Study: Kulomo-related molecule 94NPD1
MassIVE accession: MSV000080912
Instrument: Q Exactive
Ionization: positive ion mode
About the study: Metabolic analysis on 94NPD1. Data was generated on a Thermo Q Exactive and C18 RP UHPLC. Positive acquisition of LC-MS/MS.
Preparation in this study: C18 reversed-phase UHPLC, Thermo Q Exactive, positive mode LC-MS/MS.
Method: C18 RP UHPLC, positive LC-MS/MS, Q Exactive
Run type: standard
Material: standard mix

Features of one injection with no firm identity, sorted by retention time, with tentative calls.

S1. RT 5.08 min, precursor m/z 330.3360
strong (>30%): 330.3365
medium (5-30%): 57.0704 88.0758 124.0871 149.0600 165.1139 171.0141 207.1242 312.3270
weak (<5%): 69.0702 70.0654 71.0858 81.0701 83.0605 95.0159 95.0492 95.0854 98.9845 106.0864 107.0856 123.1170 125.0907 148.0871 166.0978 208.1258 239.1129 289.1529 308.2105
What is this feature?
Best ion formula, uncertain: C20H44NO2+. The call may need more than this one scan.

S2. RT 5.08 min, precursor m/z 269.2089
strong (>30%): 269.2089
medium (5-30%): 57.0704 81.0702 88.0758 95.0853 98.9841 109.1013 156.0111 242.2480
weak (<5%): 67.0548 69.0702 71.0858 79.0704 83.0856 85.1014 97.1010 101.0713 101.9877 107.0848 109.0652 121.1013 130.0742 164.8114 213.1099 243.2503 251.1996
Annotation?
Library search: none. No formula scored well. Neutral losses: H2O to 251.1996. By mass alone: 107.0848 C8H11+, 85.1014 C6H13+, 71.0858 C5H11+, 69.0702 C5H9+, 67.0548 C5H7+, 57.0704 C4H9+.

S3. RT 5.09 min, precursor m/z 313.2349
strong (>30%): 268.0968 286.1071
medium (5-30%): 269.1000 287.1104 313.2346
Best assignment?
The ion is C16H34NaO4+. This ion alone may not settle the call. Much of the strong signal is not assigned to this ion.

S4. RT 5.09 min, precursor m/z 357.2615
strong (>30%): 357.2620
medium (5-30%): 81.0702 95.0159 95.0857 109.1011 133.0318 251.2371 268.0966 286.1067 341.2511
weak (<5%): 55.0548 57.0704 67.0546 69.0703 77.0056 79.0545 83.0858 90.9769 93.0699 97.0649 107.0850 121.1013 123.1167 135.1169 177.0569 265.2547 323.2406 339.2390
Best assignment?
Best ion formula, uncertain: C18H38NaO5+. This ion alone may not settle the call.

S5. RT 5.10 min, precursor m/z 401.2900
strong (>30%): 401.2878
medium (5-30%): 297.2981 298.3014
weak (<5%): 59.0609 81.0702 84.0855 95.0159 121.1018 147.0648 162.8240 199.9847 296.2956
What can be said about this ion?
Best ion formula, uncertain: C20H42NaO6+. This ion alone may not settle the call.

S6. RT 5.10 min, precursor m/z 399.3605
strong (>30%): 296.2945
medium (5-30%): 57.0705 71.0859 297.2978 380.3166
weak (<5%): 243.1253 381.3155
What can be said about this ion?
Likely pendecamaine, CCCCCCCCCCCCCCCC(=O)NCCC[N+](C)(C)CC(=O)[O-] or a close isomer (C23H46N2O3, [M+H]+). Class: Carboxylic acids and derivatives.
Ranked candidates for C23H46N2O3 [M+H]+: pendecamaine, CCCCCCCCCCCCCCCC(=O)NCCC[N+](C)(C)CC(=O)[O-], p=79%; something else, p=21%
Peak assignments: 296.2945: C19H38NO+; 71.0859: C5H11+; 57.0705: C4H9+

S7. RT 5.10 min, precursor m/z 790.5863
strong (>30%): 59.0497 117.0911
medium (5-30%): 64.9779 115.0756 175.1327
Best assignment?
Likely CC(O)COC(C)COC(C)COC(C)COC(C)COC(C)COC(C)COC(C)COC(C)COC(C)COC(C)COC(C)COC(C)CO (C39H80O14, [M+NH4]+). Class: Organooxygen compounds.
Ranked candidates for C39H80O14 [M+NH4]+: CC(O)COC(C)COC(C)COC(C)COC(C)COC(C)COC(C)COC(C)COC(C)COC(C)COC(C)COC(C)COC(C)CO, p=77%; something else, p=23%
Peak assignments: 175.1327: C9H19O3+; 117.0911: C6H13O2+; 115.0756: C6H11O2+; 59.0497: C3H7O+

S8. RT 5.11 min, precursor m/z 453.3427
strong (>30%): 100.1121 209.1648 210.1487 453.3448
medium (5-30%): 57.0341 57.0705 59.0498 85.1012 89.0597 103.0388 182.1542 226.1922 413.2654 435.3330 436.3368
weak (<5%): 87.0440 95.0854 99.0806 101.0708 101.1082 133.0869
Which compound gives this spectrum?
Best ion formula, uncertain: C24H45N4O4+.
Peak assignments: 453.3448: C24H45N4O4+ precursor; 435.3330: C24H43N4O3+ (loss of H2O); 226.1922: C12H24N3O+; 210.1487: C12H20NO2+; 209.1648: C12H21N2O+; 182.1542: C11H20NO+; 103.0388: C4H7O3+; 101.1082: C5H13N2+; 101.0708: C4H9N2O+; 100.1121: C6H14N+; 99.0806: C6H11O+; 95.0854: C7H11+; 87.0440: C4H7O2+; 85.1012: C6H13+; 59.0498: C3H7O+; 57.0705: C4H9+; 57.0341: C3H5O+
